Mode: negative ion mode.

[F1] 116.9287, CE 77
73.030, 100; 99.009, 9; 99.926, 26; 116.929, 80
No annotation. The spectrum may be mixed. Observed at 12.2 min.

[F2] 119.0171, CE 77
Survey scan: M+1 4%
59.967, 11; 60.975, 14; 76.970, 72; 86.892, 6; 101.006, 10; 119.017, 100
Losses from the precursor: H2O to 101.006, C3H6 to 76.970. Fragment formulas: 101.006 C4H5OS-, 76.970 CHO2S-, 60.975 CHOS-. Ion formula probably C4H7O2S-. Likely class: Sulfonyls. Confidence 0.51. Observed at 12.2 min.

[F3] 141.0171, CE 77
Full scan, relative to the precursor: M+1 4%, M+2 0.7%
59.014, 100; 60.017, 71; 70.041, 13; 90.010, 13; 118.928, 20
Ion formula probably C4H6NaO4-. Another ion of the same compound would help confirm this. Much of the strong signal is not assigned to this ion. Observed at 12.2 min.

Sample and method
Species: Escherichia coli
Mass spectrometer: Thermo Orbitrap Exploris 240
Preparation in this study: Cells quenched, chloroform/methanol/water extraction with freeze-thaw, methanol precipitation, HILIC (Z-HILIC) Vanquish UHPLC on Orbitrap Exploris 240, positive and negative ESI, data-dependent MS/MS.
Dose: 4x MIC
Material: bacterial cell pellet
Strain: clinical isolate
Time: 4 h
Dataset: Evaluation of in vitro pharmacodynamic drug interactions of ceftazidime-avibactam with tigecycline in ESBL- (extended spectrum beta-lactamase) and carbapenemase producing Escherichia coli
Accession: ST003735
